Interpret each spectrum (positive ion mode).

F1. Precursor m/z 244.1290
strong (>30%): 70.0654 [C4H8N+] 84.0809 [C5H10N+] 116.0706 [C5H10NO2+] 226.1189 [C10H16N3O3+ loss of H2O] 227.1027 [C10H15N2O4+ loss of NH3]
medium (5-30%): 83.0605 [C4H7N2+] 84.0445 [C4H6NO+] 101.1073 [C5H13N2+] 112.0505 [C4H6N3O+] 129.0658 [C5H9N2O2+] 129.1022 [C6H13N2O+] 130.0498 [C5H8NO3+] 147.0764 [C5H11N2O3+ loss of C5H7NO] 147.1127 [C6H15N2O2+ loss of C4H3NO2] 181.0970 [C9H13N2O2+ loss of CH5NO2] 209.0922 [C10H13N2O3+ loss of H2O + NH3] 226.1513 227.1364 244.1289 [C10H18N3O4+ precursor]
weak (<5%): 85.0841 101.0709 112.8957 130.0861 209.1282 226.0712 228.1058
Interpretation: [M+H]+ of C10H17N3O4; a weak lead is glutaminylproline, NC(=O)CCC(N)C(=O)N1CCCC1C(=O)O or something close to it. Likely class: Carboxylic acids and derivatives. It comes off at 17 s.
Possible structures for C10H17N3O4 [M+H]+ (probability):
0.58 glutaminylproline, NC(=O)CCC(N)C(=O)N1CCCC1C(=O)O
0.42 none of these

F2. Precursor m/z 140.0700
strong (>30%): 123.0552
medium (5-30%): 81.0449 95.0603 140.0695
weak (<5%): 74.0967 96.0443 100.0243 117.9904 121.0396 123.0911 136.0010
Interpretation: Ion formula probably C7H10NO2+. The call may need more than this one scan. Much of the strong signal is not assigned to this ion. It comes off at 15 s.

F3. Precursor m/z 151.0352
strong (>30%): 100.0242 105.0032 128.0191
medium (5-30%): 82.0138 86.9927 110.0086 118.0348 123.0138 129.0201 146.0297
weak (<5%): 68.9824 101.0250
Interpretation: Probably not a sample metabolite as such: magnesium adduct ion, MgC5H7N2O2+. It comes off at 13 s.

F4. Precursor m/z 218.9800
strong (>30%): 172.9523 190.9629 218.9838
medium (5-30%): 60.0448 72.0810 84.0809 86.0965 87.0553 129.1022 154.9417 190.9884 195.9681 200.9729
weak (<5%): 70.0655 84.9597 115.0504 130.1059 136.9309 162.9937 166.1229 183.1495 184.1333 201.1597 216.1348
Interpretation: Probably not a sample metabolite as such: iron adduct ion, FeC3H10NO5Na+. It comes off at 14 s.

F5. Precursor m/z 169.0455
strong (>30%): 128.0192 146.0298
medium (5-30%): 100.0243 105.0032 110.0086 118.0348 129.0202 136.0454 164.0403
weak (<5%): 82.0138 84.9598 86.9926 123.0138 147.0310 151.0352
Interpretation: Probably not a sample metabolite as such: magnesium adduct ion, MgC5H9N2O3+. This scan alone may not settle the call. It comes off at 13 s.

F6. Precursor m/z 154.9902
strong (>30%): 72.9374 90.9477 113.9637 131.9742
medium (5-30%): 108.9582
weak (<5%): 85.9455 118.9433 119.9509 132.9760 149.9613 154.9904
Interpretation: Reads as inorganic or metal-containing ion. It comes off at 10 s.

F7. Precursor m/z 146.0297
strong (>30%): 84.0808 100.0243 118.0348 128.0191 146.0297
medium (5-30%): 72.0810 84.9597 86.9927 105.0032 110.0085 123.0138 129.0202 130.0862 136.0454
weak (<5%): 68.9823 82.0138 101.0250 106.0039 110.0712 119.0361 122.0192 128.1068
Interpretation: Probably not a sample metabolite as such: magnesium adduct ion, MgC3H8NO4+. It comes off at 13 s.

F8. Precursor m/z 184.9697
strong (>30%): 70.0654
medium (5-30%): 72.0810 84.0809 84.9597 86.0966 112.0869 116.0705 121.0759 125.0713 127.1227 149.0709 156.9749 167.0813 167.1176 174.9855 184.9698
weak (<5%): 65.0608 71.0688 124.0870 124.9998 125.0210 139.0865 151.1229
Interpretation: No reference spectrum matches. No confident formula. Mass differences fit CO to 156.9749. It comes off at 15 s.

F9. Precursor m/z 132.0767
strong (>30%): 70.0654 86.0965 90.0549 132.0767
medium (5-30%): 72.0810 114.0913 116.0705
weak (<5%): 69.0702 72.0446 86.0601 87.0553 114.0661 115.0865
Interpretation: [M+H]+ of C4H9N3O2, probably Creatine, CN(CC(=O)O)C(=N)N. It comes off at 17 s.

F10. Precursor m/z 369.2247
strong (>30%): 70.0654 [C4H8N+] 213.1234 [C10H17N2O3+] 369.2246 [C16H29N6O4+ precursor]
medium (5-30%): 98.0600 [C5H8NO+] 112.0870 [C5H10N3+] 116.0707 [C5H10NO2+] 118.0862 [C5H12NO2+] 126.0550 [C6H8NO2+] 140.0818 [C6H10N3O+] 157.1085 [C6H13N4O+] 195.1127 [C10H15N2O2+] 209.1396 [C10H17N4O+] 237.1347 [C11H17N4O2+] 254.1610 [C11H20N5O2+] 272.1717 [C11H22N5O3+ loss of C5H7NO] 333.2036 [C16H25N6O2+ loss of 2 H2O] 351.2144 [C16H27N6O3+ loss of H2O] 352.1975 [C16H26N5O4+ loss of NH3]
weak (<5%): 60.0561 71.0687 84.0444 [C4H6NO+] 115.0868 [C5H11N2O+] 127.0865 [C6H11N2O+] 148.9612 151.1230 [C9H15N2+] 167.1180 [C9H15N2O+] 175.1192 [C6H15N4O2+] 192.1133 [C10H14N3O+] 194.1285 [C10H16N3O+] 196.8779 214.1272 248.1757 [C14H22N3O+] 255.1433 290.1960 307.2235 [C15H27N6O+ loss of CH2O3] 310.1750
Interpretation: Likely H-arg-pro-pro-oh sulfate salt, NC(N)=NCCCC(N)C(=O)N1CCCC1C(=O)N1CCCC1C(=O)O or a close isomer (C16H28N6O4, [M+H]+). Likely class: Polypeptides. It comes off at 18 s.
Possible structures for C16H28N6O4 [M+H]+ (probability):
0.76 H-arg-pro-pro-oh sulfate salt, NC(N)=NCCCC(N)C(=O)N1CCCC1C(=O)N1CCCC1C(=O)O
0.24 none of these

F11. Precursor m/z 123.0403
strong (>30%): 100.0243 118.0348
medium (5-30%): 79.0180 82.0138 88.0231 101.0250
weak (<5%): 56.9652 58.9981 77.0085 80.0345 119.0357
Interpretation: Probably not a sample metabolite as such: magnesium adduct ion, MgC4H7N2O+. It comes off at 13 s.

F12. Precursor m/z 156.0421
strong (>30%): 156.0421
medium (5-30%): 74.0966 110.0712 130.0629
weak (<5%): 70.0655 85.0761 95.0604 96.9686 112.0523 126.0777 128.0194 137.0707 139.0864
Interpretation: Reads as inorganic or metal-containing ion. This scan alone may not settle the call. It comes off at 15 s.

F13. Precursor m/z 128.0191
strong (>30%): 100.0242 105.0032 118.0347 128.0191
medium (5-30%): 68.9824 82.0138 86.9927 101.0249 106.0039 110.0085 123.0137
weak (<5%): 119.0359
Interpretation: Probably not a sample metabolite as such: magnesium adduct ion, MgC3H6NO3+. It comes off at 13 s.

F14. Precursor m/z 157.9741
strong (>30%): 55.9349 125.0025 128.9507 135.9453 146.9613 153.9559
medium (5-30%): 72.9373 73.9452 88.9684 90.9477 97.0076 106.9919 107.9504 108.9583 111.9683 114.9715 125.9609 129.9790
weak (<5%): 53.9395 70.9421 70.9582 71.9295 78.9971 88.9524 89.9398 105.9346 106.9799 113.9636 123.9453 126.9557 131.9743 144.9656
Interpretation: Reads as inorganic or metal-containing ion. It comes off at 11 s.

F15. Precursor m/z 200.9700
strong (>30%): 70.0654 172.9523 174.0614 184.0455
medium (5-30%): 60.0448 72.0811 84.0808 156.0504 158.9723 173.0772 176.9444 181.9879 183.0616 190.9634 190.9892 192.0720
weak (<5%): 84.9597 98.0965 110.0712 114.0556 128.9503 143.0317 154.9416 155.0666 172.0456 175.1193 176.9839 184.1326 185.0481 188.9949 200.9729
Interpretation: Reads as inorganic or metal-containing ion. This scan alone may not settle the call. It comes off at 14 s.

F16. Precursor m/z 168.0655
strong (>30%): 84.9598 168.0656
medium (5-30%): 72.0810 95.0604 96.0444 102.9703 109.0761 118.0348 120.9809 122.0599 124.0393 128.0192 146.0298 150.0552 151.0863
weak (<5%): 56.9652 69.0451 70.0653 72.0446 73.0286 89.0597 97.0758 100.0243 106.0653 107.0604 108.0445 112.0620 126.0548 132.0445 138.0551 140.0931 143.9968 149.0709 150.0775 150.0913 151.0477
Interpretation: Ion formula probably C8H10NO3+. It comes off at 17 s.

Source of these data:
Organism or sample type: Homo sapiens
Instrument: Q Exactive
Extract: 80% methanol
Material: saliva
Time: 10:00 h
Data set: SEED - Saliva Dataset
